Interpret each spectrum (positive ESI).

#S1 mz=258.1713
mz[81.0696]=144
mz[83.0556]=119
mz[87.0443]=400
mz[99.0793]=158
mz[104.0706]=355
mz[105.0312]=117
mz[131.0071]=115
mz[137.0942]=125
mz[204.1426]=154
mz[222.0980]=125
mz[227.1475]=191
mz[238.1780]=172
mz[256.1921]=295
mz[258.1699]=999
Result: Ion formula probably C13H24NO4+. Retention time: 2.7 min.

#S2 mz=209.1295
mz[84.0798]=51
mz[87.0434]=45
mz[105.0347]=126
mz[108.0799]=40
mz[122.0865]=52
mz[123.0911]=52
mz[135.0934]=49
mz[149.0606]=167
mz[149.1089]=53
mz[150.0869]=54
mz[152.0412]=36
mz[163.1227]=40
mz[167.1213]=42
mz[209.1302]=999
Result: Ion formula probably C11H17N2O2+. Retention time: 2.6 min.

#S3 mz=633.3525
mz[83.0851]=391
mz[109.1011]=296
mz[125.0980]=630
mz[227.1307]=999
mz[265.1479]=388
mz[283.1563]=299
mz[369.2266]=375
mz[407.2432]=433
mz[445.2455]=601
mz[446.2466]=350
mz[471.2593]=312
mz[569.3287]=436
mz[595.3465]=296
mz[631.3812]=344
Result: Small ions: 109.1011 C8H13+, 83.0851 C6H11+. Retention time: 4.2 min.

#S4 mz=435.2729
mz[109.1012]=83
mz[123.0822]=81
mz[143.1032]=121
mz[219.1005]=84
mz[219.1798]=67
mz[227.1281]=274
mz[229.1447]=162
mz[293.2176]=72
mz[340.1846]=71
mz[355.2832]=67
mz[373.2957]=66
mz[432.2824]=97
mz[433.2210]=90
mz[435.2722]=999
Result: Small ions: 109.1012 C8H13+. Retention time: 3.9 min.

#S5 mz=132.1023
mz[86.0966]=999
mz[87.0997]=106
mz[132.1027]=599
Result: Tentatively Leucine, CC(C)CC(N)C(=O)O or a related isomer (C6H13NO2, [M+H]+). Estimated probability 0.56. Retention time: 0.5 min.
Structure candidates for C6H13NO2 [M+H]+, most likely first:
- Leucine, CC(C)CC(N)C(=O)O: 56%
- Isoleucine, CCC(C)C(N)C(=O)O: 8%
- something else: 36%
Peaks:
- 132.1027 = C6H14NO2+ (precursor)
- 86.0966 = C5H12N+ (loss of CH2O2)

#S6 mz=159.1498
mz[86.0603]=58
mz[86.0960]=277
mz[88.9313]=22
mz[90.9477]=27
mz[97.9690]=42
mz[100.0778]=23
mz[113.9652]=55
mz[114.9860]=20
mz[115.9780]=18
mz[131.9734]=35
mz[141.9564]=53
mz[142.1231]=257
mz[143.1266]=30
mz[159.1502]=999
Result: [M+H]+ of C8H18N2O; best candidate, uncertain: C3:0 Cadaverine, CCC(=O)NCCCCCN. Estimated probability 0.64. Retention time: 0.6 min.
Structure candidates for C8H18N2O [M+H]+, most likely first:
- C3:0 Cadaverine, CCC(=O)NCCCCCN: 64%
- something else: 36%
Peaks:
- 159.1502 = C8H19N2O+ (precursor)
- 142.1231 = C8H16NO+ (loss of NH3)
- 86.0960 = C5H12N+ (loss of C3H7NO)
- 86.0603 = C4H8NO+ (loss of C4H11N)

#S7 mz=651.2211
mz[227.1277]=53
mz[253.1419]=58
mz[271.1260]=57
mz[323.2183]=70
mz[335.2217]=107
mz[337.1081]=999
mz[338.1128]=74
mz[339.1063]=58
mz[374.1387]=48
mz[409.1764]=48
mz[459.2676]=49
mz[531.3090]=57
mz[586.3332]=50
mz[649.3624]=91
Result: Ion formula probably C36H36NaO10+. A better scan would help confirm this. Estimated probability 0.72. Retention time: 4.0 min.
Peaks:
- 339.1063 = C14H20NaO8+
- 337.1081 = C20H17O5+
- 253.1419 = C12H22NaO4+
- 227.1277 = C12H19O4+

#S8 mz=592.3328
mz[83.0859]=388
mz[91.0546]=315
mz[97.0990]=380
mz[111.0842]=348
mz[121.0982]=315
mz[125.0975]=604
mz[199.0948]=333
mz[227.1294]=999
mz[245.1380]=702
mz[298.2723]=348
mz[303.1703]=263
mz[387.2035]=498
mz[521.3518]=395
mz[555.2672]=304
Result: Small ions: 91.0546 C7H7+, 83.0859 C6H11+. Retention time: 4.1 min.

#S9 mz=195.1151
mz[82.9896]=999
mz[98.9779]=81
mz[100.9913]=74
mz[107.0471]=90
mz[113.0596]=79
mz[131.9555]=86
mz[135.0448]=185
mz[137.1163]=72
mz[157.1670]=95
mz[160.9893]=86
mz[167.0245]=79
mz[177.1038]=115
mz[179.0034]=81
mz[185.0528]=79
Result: Ion formula probably C8H20O3P+. Estimated probability 0.80. Retention time: 3.9 min.
Peaks:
- 82.9896 = H4O3P+

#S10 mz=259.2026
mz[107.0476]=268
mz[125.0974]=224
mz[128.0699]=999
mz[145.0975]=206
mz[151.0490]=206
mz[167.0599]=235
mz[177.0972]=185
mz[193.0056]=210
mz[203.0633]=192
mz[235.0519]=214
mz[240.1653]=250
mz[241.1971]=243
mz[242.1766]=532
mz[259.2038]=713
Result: Neutral losses: NH3 to 242.1766. Small ions: 145.0975 C6H13N2O2+. Retention time: 2.5 min.

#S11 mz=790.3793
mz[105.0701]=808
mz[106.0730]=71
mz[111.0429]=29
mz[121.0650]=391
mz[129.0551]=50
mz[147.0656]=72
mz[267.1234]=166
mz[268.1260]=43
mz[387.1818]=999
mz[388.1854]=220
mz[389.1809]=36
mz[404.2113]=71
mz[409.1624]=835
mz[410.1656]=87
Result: Small ions: 147.0656 C6H11O4+, 121.0650 C8H9O+, 105.0701 C8H9+. Retention time: 4.0 min.

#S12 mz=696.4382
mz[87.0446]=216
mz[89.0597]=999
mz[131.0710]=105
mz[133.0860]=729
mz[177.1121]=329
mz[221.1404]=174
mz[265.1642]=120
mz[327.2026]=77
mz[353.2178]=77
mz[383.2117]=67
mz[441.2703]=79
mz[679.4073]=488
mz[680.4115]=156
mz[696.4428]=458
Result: [M+NH4]+ of C30H62O16, probably HO-PEG15-OH, OCCOCCOCCOCCOCCOCCOCCOCCOCCOCCOCCOCCOCCOCCOCCO. Class: Organooxygen compounds. Estimated probability 0.73. Retention time: 2.9 min.
Structure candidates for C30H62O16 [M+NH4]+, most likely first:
- HO-PEG15-OH, OCCOCCOCCOCCOCCOCCOCCOCCOCCOCCOCCOCCOCCOCCOCCO: 73%
- something else: 27%
Peaks:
- 696.4428 = C30H66NO16+ (precursor)
- 353.2178 = C16H33O8+ from *CCOCCOCCOCCOCCOCCOCCOCCO
- 327.2026 = C14H31O8+ from *OCCOCCOCCOCCOCCOCCOCCO
- 265.1642 = C12H25O6+ from *CCOCCOCCOCCOCCOCCO
- 221.1404 = C13H19NO2+•
- 177.1121 = C8H17O4+ from *CCOCCOCCOCCO
- 133.0860 = C6H13O3+ from *CCOCCOCCO
- 131.0710 = C6H11O3+
- 89.0597 = C4H9O2+ from *CCOCCO
- 87.0446 = C4H7O2+

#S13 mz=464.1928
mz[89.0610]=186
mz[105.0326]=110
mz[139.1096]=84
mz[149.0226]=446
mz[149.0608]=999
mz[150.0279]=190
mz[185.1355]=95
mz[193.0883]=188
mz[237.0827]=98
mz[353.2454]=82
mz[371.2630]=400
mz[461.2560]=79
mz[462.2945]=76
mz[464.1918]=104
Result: The ion is C23H30NO9+. A better scan would help confirm this. Retention time: 3.9 min.

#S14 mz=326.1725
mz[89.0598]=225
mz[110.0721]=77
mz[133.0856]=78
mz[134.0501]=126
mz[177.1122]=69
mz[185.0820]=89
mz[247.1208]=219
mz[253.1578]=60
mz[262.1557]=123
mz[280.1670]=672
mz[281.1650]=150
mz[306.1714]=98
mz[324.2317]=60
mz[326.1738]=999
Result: Neutral losses: CH2O2 to 280.1670, CH2O2 + H2O to 262.1557. Tentative formulas, best first: C15H24N3O5+ (47% of fragment height). The first would be C15H23N3O5 as [M+H]+. Assuming C15H24N3O5+: peaks explained: 280.1670 C14H22N3O3+, 262.1557 C14H20N3O2+, 185.0820 C9H13O4+, 177.1122 C8H17O4+, 133.0856 C6H13O3+, 110.0721 C5H8N3+, 89.0598 C4H9O2+. Retention time: 2.7 min.

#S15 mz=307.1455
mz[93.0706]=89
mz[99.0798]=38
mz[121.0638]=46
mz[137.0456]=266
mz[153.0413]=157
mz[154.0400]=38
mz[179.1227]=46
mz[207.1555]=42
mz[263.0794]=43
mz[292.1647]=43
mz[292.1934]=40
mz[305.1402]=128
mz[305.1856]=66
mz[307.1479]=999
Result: Small ions: 93.0706 C7H9+. Retention time: 3.0 min.

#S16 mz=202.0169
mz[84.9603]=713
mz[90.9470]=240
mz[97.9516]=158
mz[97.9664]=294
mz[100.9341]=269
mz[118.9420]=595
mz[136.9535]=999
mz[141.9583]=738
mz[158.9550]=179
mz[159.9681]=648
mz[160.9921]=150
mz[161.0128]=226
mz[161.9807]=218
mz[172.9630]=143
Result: Likely inorganic or metal-containing ion. Estimated probability 0.65. Retention time: 2.3 min.

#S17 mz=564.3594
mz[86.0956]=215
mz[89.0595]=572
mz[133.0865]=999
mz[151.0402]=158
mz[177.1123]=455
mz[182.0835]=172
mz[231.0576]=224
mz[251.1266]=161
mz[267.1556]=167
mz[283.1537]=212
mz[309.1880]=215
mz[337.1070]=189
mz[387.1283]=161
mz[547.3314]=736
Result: Ion formula probably C24H54NO13+. Estimated probability 0.63. Retention time: 2.9 min.
Peaks:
- 547.3314 = C24H51O13+ (loss of NH3)
- 283.1537 = C15H23O5+
- 177.1123 = C8H17O4+
- 133.0865 = C6H13O3+
- 89.0595 = C4H9O2+

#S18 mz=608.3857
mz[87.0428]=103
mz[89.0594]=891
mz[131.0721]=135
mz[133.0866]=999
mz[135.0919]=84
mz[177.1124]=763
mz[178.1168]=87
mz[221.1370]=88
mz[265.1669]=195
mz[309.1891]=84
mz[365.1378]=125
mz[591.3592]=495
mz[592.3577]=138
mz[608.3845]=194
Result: [M+NH4]+ of C26H54O14, probably HO-PEG13-OH, OCCOCCOCCOCCOCCOCCOCCOCCOCCOCCOCCOCCOCCO. Class: Organooxygen compounds. Estimated probability 0.83. Retention time: 2.9 min.
Structure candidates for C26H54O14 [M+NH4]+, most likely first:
- HO-PEG13-OH, OCCOCCOCCOCCOCCOCCOCCOCCOCCOCCOCCOCCOCCO: 83%
- something else: 17%
Peaks:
- 608.3845 = C26H58NO14+ (precursor)
- 591.3592 = C26H55O14+ (loss of NH3)
- 265.1669 = C15H23NO3+•
- 177.1124 = C8H17O4+ from *CCOCCOCCOCCO
- 133.0866 = C6H13O3+ from *CCOCCOCCO
- 89.0594 = C4H9O2+ from *CCOCCO

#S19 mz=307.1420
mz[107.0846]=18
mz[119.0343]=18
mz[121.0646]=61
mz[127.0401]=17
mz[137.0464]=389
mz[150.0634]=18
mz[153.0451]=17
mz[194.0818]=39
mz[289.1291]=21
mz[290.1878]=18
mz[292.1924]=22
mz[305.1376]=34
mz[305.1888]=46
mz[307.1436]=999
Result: Small ions: 137.0464 C5H5N4O+. Tentative formulas, best first: C14H19N4O4+ (54% of fragment height). Retention time: 3.0 min.

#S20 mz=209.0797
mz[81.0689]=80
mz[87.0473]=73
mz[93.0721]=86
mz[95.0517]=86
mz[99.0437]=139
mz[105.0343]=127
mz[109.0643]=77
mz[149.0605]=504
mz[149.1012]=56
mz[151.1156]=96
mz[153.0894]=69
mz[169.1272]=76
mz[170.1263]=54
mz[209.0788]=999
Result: Ion formula probably C9H14NaO4+. A better scan would help confirm this. Estimated probability 0.82. Retention time: 2.8 min.
Peaks:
- 209.0788 = C9H14NaO4+ (precursor)
- 153.0894 = C7H14NaO2+ (loss of C2O2)
- 149.0605 = C9H9O2+ (loss of H5NaO2)
- 109.0643 = C7H9O+
- 105.0343 = C7H5O+
- 99.0437 = C5H7O2+

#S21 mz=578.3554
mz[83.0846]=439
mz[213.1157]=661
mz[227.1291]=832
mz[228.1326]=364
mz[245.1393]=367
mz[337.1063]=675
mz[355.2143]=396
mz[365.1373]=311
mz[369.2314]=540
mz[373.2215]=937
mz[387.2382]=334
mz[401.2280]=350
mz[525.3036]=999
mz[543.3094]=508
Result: The ion is C28H52NO11+. This ion alone may not settle the call. Retention time: 4.2 min.

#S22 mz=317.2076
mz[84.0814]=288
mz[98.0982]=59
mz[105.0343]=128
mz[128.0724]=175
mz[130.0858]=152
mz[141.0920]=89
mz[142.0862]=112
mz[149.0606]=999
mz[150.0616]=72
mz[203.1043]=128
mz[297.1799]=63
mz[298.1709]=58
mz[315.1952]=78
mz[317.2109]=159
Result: Ion formula probably C15H29N2O5+. The call may need more than this one scan. Estimated probability 0.70. Retention time: 2.6 min.
Peaks:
- 317.2109 = C15H29N2O5+ (precursor)
- 149.0606 = C9H9O2+
- 142.0862 = C7H12NO2+
- 141.0920 = C8H13O2+
- 130.0858 = C6H12NO2+
- 105.0343 = C7H5O+
- 84.0814 = C5H10N+

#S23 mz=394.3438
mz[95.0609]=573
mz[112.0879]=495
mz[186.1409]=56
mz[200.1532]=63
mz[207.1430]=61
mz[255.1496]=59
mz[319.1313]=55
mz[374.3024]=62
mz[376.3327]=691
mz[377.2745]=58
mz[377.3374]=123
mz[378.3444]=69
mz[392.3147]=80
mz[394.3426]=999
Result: Likely formula C23H43N3O2 ([M+H]+, ion C23H44N3O2+). Estimated probability 0.77. Retention time: 4.2 min.
Peaks:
- 394.3426 = C23H44N3O2+ (precursor)
- 376.3327 = C23H42N3O+ (loss of H2O)
- 112.0879 = C5H10N3+
- 95.0609 = C5H7N2+

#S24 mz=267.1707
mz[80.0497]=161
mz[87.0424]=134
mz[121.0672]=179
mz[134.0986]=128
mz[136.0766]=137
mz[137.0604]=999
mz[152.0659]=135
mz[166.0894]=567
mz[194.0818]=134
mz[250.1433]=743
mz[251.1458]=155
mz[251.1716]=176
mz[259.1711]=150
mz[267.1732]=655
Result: Neutral losses: NH3 to 250.1433. Small ions: 137.0604 C8H9O2+, 80.0497 C5H6N+. Retention time: 2.6 min.

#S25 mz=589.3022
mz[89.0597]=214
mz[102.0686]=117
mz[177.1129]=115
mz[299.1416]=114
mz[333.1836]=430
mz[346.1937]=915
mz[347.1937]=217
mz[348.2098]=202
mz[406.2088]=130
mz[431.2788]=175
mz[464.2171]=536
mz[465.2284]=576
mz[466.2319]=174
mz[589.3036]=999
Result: Likely formula C33H40N4O6 ([M+H]+, ion C33H41N4O6+). Class: Tetrapyrroles and derivatives. Estimated probability 0.71. Retention time: 3.4 min.
Structure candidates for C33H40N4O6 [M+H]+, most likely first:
- CC=C1C(=CC2=NC(=Cc3[nH]c(CC4NC(=O)C(CC)=C4C)c(C)c3CCC(=O)O)C(CCC(=O)O)=C2C)NC(=O)C1C (in silico): 10%
- something else: 90%
Peaks:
- 589.3036 = C33H41N4O6+ (precursor)
- 465.2284 = C28H33O6+
- 464.2171 = C26H30N3O5+
- 348.2098 = C24H28O2+•
- 347.1937 = C14H27N4O6+
- 346.1937 = C24H26O2+•
- 333.1836 = C21H23N3O+•
- 299.1416 = C20H17N3+•

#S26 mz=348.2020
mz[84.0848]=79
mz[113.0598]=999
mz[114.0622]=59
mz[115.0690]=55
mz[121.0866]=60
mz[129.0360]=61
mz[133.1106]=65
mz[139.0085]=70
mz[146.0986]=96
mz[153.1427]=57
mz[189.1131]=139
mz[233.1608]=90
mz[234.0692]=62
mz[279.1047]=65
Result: Small ions: 121.0866 C5H13O3+, 113.0598 C6H9O2+. Tentative formulas, best first: C16H30NO7+ (40% of fragment height). Retention time: 4.0 min.

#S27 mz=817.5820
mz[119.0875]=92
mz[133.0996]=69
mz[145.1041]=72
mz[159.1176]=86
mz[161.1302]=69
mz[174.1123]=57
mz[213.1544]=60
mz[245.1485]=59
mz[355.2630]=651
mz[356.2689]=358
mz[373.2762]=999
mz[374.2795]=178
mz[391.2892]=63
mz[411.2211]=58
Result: The ion is C48H81O10+. A better scan would help confirm this. Retention time: 3.9 min.

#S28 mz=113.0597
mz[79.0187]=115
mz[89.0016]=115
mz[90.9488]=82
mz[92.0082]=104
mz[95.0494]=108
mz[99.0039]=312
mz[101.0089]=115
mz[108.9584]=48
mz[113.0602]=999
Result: Neutral losses: H2O to 95.0494. Small ions: 95.0494 C6H7O+. Retention time: 4.0 min.

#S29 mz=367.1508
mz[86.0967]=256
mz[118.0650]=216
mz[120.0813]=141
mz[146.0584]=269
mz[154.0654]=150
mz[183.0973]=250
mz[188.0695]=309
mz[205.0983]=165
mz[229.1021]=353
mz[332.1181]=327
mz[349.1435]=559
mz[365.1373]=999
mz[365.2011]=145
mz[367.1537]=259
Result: Ion formula probably C17H23N2O7+. A better scan would help confirm this. Retention time: 2.6 min.

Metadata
Species: Homo sapiens
Instrument: maXis
Preparation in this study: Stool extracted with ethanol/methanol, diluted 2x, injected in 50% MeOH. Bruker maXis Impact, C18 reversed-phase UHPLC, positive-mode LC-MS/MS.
Sample: clinical group: vaginal birth; extract: 90% EtOH; material: stool; treatment: antibiotic use within <1 week
Dataset: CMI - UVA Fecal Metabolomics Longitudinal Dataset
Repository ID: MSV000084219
